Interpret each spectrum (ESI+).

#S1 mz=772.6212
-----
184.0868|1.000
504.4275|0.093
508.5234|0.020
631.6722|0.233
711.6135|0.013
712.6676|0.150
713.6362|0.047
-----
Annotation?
Ion formula probably C44H87NO7P+. Likely class: Glycerophospholipids. A better scan would help confirm this. RT = 22.7 min

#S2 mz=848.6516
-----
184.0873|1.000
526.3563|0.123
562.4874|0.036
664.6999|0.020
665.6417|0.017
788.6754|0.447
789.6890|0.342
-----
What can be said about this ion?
Ion formula probably C50H91NO7P+. A better scan would help confirm this. RT = 22.7 min.
Assigned peaks: 184.0873 C13H12O+•

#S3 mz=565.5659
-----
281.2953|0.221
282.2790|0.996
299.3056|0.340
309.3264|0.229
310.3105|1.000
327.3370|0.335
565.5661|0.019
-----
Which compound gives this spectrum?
Likely N-[2-(hexadecanoylamino)ethyl]octadecanamide, CCCCCCCCCCCCCCCCCC(=O)NCCNC(=O)CCCCCCCCCCCCCCC or a close isomer (C36H72N2O2, [M+H]+). Likely class: Fatty Acyls. RT = 22.8 min.
Assigned peaks: 281.2953 C18H37N2+ | 282.2790 C18H36NO+ | 299.3056 C18H39N2O+ | 309.3264 C20H41N2+ | 310.3105 C20H40NO+ | 327.3370 C20H43N2O+ | 565.5661 C36H73N2O2+ precursor
Structure candidates for C36H72N2O2 [M+H]+, most likely first: N-[2-(hexadecanoylamino)ethyl]octadecanamide, CCCCCCCCCCCCCCCCCC(=O)NCCNC(=O)CCCCCCCCCCCCCCC: 73% | something else: 27%

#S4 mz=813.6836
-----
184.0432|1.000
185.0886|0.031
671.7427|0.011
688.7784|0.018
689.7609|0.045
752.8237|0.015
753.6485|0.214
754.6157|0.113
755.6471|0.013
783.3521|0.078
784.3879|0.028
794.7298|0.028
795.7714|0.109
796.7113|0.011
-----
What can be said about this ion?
Lipid SM 42:2;O2 (C47H93N2O6P, [M+H]+); chains and positions are not fixed. A better scan would help confirm this. RT = 22.9 min

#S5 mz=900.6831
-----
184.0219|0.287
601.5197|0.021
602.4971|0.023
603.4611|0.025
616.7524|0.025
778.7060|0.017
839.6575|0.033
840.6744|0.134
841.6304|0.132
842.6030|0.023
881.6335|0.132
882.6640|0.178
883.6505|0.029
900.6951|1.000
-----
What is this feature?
Ion formula probably C54H95NO7P+. A better scan would help confirm this. RT = 22.9 min

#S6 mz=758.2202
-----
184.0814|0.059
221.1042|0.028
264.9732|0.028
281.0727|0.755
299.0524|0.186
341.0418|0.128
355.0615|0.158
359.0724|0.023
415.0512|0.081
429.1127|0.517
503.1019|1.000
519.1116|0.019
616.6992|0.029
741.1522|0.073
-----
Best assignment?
Likely siloxane background ion. A better scan would help confirm this. RT = 22.9 min

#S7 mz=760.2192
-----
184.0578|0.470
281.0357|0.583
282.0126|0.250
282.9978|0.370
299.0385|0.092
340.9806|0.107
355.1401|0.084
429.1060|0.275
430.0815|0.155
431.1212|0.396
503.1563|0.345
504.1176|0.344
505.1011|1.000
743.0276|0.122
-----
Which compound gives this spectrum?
Likely siloxane background ion. A better scan would help confirm this. RT = 22.9 min

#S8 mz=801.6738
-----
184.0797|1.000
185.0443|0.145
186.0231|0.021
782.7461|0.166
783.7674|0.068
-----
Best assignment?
Ion formula probably C46H92N2O6P+. The selected precursor is its M+2 isotope peak. RT = 22.9 min

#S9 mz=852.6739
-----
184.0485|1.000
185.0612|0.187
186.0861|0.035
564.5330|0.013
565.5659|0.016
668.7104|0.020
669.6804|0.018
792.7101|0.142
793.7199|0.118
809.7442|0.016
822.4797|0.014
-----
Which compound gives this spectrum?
A weak lead: PC 42:3, C50H94NO8P, [M+H-H2O]+. The selected precursor is its M+2 isotope peak. RT = 22.9 min

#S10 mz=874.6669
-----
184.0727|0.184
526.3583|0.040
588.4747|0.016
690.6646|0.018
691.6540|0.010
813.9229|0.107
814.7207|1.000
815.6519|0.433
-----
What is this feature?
Ion formula probably C52H93NO7P+. A better scan would help confirm this. Some main peaks are unassigned, so the spectrum may be mixed. RT = 22.9 min

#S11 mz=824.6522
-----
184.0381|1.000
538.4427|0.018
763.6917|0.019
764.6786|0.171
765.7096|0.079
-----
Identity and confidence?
Ion formula probably C48H91NO7P+. A better scan would help confirm this. RT = 23.0 min

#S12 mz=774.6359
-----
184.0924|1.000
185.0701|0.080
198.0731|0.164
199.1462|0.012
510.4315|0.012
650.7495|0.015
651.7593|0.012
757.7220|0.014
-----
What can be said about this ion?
Ion formula probably C44H89NO7P+. A better scan would help confirm this. Some main peaks are unassigned, so the spectrum may be mixed. RT = 23.0 min

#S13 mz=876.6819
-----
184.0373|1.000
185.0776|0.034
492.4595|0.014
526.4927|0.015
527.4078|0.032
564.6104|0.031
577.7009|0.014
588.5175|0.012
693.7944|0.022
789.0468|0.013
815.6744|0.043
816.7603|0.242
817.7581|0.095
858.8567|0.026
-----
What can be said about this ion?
Probably PC O-44:6, C52H94NO7P, as [M+H]+. A better scan would help confirm this. RT = 23.0 min.
Assigned peaks: 184.0373 C4H11NO5P+

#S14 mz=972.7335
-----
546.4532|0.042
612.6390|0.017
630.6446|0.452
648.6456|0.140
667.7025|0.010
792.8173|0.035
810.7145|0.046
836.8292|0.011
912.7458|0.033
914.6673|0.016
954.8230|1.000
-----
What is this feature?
Ion formula probably C54H102NO13+. A better scan would help confirm this. Some main peaks are unassigned, so the spectrum may be mixed. RT = 23.0 min

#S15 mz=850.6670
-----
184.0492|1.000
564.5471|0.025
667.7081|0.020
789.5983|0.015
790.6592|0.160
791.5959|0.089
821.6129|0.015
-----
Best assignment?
Probably PC 42:3, C50H94NO8P, as [M+H-H2O]+. A better scan would help confirm this. RT = 23.0 min.
Assigned peaks: 790.6592 C49H91O5P+• | 791.5959 C47H84O7P+

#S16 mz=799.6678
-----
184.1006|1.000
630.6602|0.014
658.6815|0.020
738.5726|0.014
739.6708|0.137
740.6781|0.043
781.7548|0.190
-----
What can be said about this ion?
Probably SM 41:2;O2, C46H91N2O6P, as [M+H]+. A better scan would help confirm this. RT = 23.1 min

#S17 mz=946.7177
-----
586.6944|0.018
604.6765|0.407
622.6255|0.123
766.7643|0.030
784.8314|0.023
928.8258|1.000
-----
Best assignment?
Ion formula C52H100NO13+; adduct and structure open. A better scan would help confirm this. Some main peaks are unassigned, so the spectrum may be mixed. RT = 23.1 min

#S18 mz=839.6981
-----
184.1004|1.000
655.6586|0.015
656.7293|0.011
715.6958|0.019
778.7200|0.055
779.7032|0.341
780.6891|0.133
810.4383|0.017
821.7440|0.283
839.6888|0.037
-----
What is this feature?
Ion C49H96N2O6P+, likely [M+H]+ of C49H95N2O6P; structure open. Likely class: Sphingolipids. A better scan would help confirm this. RT = 23.4 min

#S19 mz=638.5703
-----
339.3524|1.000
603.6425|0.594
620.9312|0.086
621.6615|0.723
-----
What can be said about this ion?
Ion formula probably C39H76NO5+. A better scan would help confirm this. Some main peaks are unassigned, so the spectrum may be mixed. RT = 23.4 min

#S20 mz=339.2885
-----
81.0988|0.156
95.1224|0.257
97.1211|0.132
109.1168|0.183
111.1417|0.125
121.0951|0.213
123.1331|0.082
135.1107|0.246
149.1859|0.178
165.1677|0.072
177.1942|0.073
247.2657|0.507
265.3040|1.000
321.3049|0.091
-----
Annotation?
Ion formula probably C21H39O3+. A better scan would help confirm this. RT = 23.4 min

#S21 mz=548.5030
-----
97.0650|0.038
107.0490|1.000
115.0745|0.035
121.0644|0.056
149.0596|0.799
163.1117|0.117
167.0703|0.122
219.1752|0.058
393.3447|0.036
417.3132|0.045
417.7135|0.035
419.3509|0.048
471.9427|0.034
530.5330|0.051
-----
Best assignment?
Likely Irganox 1076, CCCCCCCCCCCCCCCCCCOC(=O)CCc1cc(C(C)(C)C)c(O)c(C(C)(C)C)c1 or a close isomer (C35H62O3, [M+NH4]+). Likely class: Fatty Acyls. RT = 23.4 min.
Assigned peaks: 107.0490 C7H7O+ | 121.0644 C8H9O+ | 149.0596 C9H9O2+ | 163.1117 C11H15O+ | 167.0703 C9H11O3+ | 219.1752 C15H23O+ | 419.3509 C27H47O3+
Structure candidates for C35H62O3 [M+NH4]+, most likely first: Irganox 1076, CCCCCCCCCCCCCCCCCCOC(=O)CCc1cc(C(C)(C)C)c(O)c(C(C)(C)C)c1: 80% | something else: 20%

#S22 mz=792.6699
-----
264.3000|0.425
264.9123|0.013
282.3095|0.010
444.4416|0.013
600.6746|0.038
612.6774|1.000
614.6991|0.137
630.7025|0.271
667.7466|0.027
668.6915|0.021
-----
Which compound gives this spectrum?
Ion formula C48H90NO7+; adduct and structure open. A better scan would help confirm this. RT = 23.5 min

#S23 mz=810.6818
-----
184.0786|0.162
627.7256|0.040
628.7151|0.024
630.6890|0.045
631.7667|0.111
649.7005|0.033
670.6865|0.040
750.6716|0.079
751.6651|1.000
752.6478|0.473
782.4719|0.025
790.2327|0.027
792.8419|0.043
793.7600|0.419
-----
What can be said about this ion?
Ion formula C48H92NO8+; adduct and structure open. A better scan would help confirm this. RT = 23.5 min

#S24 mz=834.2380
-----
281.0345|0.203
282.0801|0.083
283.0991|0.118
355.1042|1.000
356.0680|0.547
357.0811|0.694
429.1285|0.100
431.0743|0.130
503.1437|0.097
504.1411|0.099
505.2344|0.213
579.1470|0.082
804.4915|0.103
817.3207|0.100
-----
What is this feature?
Likely siloxane background ion. A better scan would help confirm this. RT = 23.6 min

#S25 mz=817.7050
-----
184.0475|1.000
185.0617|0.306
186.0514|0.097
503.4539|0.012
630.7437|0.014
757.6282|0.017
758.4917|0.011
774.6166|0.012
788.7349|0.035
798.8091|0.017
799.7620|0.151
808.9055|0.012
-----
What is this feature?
Ion formula probably C47H96N2O6P+. The selected precursor is its M+2 isotope peak. RT = 23.6 min

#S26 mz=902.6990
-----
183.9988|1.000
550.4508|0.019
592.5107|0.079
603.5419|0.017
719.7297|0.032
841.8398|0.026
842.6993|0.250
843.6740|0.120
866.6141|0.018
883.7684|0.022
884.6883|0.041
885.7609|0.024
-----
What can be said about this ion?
Ion formula probably C54H97NO7P+. A better scan would help confirm this. RT = 23.6 min

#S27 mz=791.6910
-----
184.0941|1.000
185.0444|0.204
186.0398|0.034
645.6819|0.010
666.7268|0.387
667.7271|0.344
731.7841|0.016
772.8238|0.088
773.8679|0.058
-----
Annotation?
Ion formula probably C45H94N2O6P+. The selected precursor is its M+2 isotope peak. RT = 23.6 min

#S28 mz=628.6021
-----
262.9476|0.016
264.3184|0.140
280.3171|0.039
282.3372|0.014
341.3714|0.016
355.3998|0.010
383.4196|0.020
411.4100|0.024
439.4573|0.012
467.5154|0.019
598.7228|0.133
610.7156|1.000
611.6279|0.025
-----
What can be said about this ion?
Ion formula C42H78NO2+; adduct and structure open. A better scan would help confirm this. Some main peaks are unassigned, so the spectrum may be mixed. RT = 23.7 min

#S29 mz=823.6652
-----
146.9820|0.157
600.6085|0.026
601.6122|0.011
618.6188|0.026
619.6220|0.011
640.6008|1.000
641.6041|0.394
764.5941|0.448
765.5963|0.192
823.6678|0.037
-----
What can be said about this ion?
Ion C46H93N2NaO6P+, likely [M+Na]+ of C46H93N2O6P; structure open. Likely class: Sphingolipids. RT = 23.7 min.
Assigned peaks: 146.9820 C2H5NaO4P+ | 764.5941 C43H84NNaO6P+ | 823.6678 C46H93N2NaO6P+ precursor

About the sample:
Organism: Homo sapiens
Instrument: LTQ Velos ETD
Method: LC-MS/MS lipidomics positive mode
Material: blood plasma
Clinical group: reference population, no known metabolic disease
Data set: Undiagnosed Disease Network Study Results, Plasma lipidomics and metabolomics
